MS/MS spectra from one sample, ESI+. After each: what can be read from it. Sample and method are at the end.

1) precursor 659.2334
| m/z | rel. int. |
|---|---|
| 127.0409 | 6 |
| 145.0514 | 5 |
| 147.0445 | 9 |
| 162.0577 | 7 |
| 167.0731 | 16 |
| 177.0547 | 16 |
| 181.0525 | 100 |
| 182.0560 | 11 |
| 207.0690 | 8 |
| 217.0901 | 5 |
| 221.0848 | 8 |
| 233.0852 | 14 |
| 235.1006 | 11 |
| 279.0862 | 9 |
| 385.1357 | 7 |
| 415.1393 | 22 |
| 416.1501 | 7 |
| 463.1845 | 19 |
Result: C33H39O14+; most likely C33H38O14 as [M+H]+. No structure assigned. Some main peaks are unassigned, so the spectrum may be mixed. Observed at 3.4 min.

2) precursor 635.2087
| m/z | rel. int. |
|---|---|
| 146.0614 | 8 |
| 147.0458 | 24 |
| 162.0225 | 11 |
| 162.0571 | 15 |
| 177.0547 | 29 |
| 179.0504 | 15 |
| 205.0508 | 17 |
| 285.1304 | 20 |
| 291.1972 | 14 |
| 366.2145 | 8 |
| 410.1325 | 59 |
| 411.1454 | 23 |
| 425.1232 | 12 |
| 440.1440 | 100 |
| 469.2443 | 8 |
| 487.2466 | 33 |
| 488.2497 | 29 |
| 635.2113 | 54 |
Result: C32H36NaO12+; most likely C32H36O12 as [M+Na]+. No structure assigned. A better scan would help confirm this. Observed at 3.4 min.
Peak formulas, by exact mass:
- 177.0547: C10H9O3+
- 179.0504: C13H7O+
- 205.0508: C11H9O4+
- 285.1304: C12H22NaO6+
- 291.1972: C18H27O3+
- 410.1325: C21H23NaO7+•
- 635.2113: C32H36NaO12+ precursor

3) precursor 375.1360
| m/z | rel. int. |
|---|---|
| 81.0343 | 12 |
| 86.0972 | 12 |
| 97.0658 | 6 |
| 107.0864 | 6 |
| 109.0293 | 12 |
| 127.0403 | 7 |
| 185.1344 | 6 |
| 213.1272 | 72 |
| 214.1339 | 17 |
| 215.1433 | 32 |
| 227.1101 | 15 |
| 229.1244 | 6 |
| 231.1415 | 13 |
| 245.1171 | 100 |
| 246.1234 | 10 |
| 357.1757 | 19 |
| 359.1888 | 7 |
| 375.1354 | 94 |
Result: Ion formula probably C17H24N2NaO4S+. Another ion of the same compound would help confirm this. Observed at 3.4 min.
Peak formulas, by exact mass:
- 81.0343: C5H5O+
- 86.0972: C5H12N+
- 97.0658: C6H9O+
- 107.0864: C8H11+
- 109.0293: C6H5O2+
- 215.1433: C15H19O+
- 227.1101: C12H19O2S+
- 375.1354: C17H24N2NaO4S+ precursor

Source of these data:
Species: Zea mays with Bacillus subtilis
Acquired on: Q-Exactive
Preparation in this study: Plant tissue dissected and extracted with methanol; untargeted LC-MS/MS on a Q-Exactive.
Material: corn plant tissue
Treatment: Bacillus subtilis inoculation
Extract: methanol
Dataset: Corn-Bacillus Interaction V
Keywords: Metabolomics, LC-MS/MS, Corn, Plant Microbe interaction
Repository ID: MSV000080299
